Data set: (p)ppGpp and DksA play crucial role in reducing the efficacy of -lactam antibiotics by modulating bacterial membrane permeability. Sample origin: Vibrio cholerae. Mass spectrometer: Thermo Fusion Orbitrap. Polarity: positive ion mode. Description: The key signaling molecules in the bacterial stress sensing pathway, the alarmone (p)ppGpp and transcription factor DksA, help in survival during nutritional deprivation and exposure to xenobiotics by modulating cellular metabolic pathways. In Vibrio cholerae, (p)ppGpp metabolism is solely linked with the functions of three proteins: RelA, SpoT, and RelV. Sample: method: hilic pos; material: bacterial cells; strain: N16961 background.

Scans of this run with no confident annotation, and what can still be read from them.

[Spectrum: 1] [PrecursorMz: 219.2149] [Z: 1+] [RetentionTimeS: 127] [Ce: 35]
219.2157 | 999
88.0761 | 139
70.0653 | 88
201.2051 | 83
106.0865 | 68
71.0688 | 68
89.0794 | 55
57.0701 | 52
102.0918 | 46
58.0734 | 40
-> [M+H]+ of C12H27NO2; best candidate, uncertain: 2-[2-hydroxyethyl(octyl)amino]ethanol, CCCCCCCCN(CCO)CCO. Class: Organonitrogen compounds. The selected precursor is its M+1 isotope peak.

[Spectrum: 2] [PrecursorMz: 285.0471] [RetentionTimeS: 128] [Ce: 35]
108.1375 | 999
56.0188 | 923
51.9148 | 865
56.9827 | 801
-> Ion formula probably C10H13N4O2S2+. A better scan would help confirm this. Much of the strong signal is not assigned to this ion.

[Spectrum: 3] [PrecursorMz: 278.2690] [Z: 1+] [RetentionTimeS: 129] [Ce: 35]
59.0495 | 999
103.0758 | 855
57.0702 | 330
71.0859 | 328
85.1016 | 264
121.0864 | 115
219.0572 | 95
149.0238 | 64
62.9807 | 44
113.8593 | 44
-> Tentatively 1-[2-(2-methoxyethoxy)ethoxy]decane, CCCCCCCCCCOCCOCCOC or a related isomer (C15H32O3, [M+NH4]+). Class: Organooxygen compounds.
Structure candidates for C15H32O3 [M+NH4]+, most likely first: 1-[2-(2-methoxyethoxy)ethoxy]decane, CCCCCCCCCCOCCOCCOC (52%); 2-(1-decoxypropan-2-yloxy)ethanol, CCCCCCCCCCOCC(C)OCCO (4%); something else (44%)
Annotated peaks: 121.0864: C5H13O3+ (C10H23N lost); 103.0758: C5H11O2+ (C10H25NO lost); 85.1016: C6H13+ (C9H23NO3 lost); 71.0859: C5H11+; 59.0495: C3H7O+; 57.0702: C4H9+

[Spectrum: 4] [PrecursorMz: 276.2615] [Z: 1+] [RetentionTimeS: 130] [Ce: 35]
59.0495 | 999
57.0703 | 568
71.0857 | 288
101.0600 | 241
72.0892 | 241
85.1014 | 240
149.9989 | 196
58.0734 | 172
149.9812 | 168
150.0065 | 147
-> Likely formula C16H34O3 ([M+H]+, ion C16H35O3+). The selected precursor is its M+1 isotope peak.

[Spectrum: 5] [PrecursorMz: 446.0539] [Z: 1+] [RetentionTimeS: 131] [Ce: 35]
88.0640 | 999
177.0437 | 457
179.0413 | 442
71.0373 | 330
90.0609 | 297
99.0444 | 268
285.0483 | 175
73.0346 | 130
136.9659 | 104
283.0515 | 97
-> Formula: undetermined. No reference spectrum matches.

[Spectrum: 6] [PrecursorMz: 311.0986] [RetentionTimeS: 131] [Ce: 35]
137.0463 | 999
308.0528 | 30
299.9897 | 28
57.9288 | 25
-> Ion formula probably C12H15N4O6+.
Structure candidates for C12H14N4O6 [M+H]+, most likely first: O=C(O)CCC1OC(n2cnc3c(=O)[nH]cnc32)C(O)C1O (15%); CC(=O)OCC1OC(n2cnc3c(=O)[nH]cnc32)C(O)C1O (8%); CC(=O)C(O)C1OC(n2cnc3c(=O)[nH]cnc32)C(O)C1O (4%); something else (73%)
Annotated peaks: 137.0463: C5H5N4O+ (C7H10O5 lost)

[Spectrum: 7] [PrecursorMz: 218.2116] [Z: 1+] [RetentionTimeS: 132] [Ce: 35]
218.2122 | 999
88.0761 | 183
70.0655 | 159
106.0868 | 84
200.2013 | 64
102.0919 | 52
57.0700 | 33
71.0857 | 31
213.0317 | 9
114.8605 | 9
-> [M+H]+ of C12H27NO2; best candidate, uncertain: 2-[2-hydroxyethyl(octyl)amino]ethanol, CCCCCCCCN(CCO)CCO. Class: Organonitrogen compounds.
Structure candidates, most likely first: 2-[2-hydroxyethyl(octyl)amino]ethanol, CCCCCCCCN(CCO)CCO as [M+H]+ (60%); Dodecanoic acid, CCCCCCCCCCCC(=O)O as [M+NH4]+ (7%); something else (33%)
Annotated peaks: 218.2122: C12H28NO2+ (precursor); 200.2013: C12H26NO+ (H2O lost); 106.0868: C4H12NO2+ (C8H16 lost); 102.0919: C5H12NO+ (C7H16O lost); 88.0761: C4H10NO+ (C8H18O lost); 71.0857: C5H11+ (C7H17NO2 lost); 70.0655: C4H8N+ (C8H20O2 lost); 57.0700: C4H9+ (C8H19NO2 lost)

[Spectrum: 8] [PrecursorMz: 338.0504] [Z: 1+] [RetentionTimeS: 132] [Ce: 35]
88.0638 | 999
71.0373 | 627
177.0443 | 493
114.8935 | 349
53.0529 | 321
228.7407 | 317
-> Likely inorganic or metal-containing ion. A better scan would help confirm this.

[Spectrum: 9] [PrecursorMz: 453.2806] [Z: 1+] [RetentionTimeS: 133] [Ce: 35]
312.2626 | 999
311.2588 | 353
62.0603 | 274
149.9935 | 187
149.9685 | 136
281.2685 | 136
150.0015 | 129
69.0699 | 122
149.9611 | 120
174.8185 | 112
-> Ion formula C21H43NO7P+; adduct and structure open. The selected precursor is its M+1 isotope peak.

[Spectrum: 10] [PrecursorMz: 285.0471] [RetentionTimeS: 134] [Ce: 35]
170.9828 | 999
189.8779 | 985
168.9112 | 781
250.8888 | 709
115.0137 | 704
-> Likely inorganic or metal-containing ion.

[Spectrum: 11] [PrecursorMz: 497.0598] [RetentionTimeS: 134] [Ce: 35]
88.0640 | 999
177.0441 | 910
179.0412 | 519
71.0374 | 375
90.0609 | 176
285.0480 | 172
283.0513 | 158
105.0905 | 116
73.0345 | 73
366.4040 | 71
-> Formula: undetermined. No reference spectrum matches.

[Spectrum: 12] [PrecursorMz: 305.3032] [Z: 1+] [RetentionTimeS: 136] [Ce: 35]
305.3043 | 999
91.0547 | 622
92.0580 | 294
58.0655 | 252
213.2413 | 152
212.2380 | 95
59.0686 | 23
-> Ion formula C21H38N+; adduct and structure open. Class: Benzene and substituted derivatives. The selected precursor is its M+1 isotope peak.

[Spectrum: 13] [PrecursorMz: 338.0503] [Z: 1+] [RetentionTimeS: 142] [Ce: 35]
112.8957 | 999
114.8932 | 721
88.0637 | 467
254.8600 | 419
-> Likely inorganic or metal-containing ion.

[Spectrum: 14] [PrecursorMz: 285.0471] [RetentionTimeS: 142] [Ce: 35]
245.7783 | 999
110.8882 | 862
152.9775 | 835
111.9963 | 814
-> Likely inorganic or metal-containing ion.

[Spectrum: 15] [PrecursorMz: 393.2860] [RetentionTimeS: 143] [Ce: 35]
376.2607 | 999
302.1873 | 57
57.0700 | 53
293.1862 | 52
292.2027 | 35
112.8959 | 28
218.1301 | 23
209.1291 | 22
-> [M+NH4]+ of C21H33N3O3; best candidate, uncertain: CC(C)(C)C(=O)Nc1cc(NC(=O)C(C)(C)C)cc(NC(=O)C(C)(C)C)c1. Class: Benzene and substituted derivatives.
Structure candidates for C21H33N3O3 [M+NH4]+, most likely first: CC(C)(C)C(=O)Nc1cc(NC(=O)C(C)(C)C)cc(NC(=O)C(C)(C)C)c1 (64%); N-[3,5-bis(2-methylbutanoylamino)phenyl]-2-methylbutanamide, CCC(C)C(=O)Nc1cc(NC(=O)C(C)CC)cc(NC(=O)C(C)CC)c1 (5%); something else (31%)
Annotated peaks: 376.2607: C21H34N3O3+ (NH3 lost); 293.1862: C16H25N2O3+ (C5H12N2 lost); 57.0700: C4H9+
